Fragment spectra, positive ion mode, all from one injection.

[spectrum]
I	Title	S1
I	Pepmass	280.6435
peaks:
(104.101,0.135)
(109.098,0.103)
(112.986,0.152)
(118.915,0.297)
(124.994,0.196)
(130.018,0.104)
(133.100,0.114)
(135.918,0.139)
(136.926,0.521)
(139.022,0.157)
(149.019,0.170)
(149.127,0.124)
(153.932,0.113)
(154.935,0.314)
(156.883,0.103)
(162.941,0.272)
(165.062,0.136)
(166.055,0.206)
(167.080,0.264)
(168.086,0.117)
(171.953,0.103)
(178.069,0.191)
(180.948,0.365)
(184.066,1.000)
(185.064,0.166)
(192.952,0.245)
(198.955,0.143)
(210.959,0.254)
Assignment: Likely inorganic or metal-containing ion. A better scan would help confirm this. Elutes at 538 s.

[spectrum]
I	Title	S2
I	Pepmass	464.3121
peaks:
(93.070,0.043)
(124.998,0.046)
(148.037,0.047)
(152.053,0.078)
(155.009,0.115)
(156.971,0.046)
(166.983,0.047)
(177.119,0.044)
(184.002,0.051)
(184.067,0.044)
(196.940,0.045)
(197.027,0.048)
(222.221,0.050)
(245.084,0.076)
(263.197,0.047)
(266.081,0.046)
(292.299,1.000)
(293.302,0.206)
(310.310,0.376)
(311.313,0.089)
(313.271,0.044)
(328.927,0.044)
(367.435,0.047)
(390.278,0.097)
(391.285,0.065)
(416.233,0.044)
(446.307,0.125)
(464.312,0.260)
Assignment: Probably LPE O-18:2, C23H46NO6P, as [M+H]+. Elutes at 543 s.
Annotated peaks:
m/z 93.070 C7H9+
m/z 155.009 C3H8O5P+
m/z 222.221 C15H28N+
m/z 292.299 C20H38N+
m/z 310.310 C20H40NO+
m/z 313.271 C19H37O3+
m/z 390.278 C20H41NO4P+ (C3H6O2 lost)
m/z 464.312 C23H47NO6P+ (precursor)

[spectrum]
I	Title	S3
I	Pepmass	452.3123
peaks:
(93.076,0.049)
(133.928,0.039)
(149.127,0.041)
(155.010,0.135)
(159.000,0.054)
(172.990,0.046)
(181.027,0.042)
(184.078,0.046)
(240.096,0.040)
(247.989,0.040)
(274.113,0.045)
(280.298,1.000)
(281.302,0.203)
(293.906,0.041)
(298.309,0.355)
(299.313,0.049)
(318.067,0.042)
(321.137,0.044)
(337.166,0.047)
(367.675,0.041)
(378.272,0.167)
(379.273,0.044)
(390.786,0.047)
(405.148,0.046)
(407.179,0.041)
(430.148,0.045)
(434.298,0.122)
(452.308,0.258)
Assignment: Best ion formula, uncertain: C22H47NO6P+. Class: Glycerophospholipids. Elutes at 548 s.
Annotated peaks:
m/z 155.010 C3H8O5P+
m/z 280.298 C19H38N+
m/z 298.309 C19H40NO+
m/z 452.308 C22H47NO6P+ (precursor)

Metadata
Sample origin: Homo sapiens
Mass spectrometer: maXis
Study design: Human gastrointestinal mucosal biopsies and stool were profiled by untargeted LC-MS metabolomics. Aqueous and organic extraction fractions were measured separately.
Preparation in this study: 2013 protocol into aqueous and organic fractions; UPLC-QTOF MS on a maXis instrument.
Material: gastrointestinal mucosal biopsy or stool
Method: aqueous extract, maXis
Data set: Human dataset
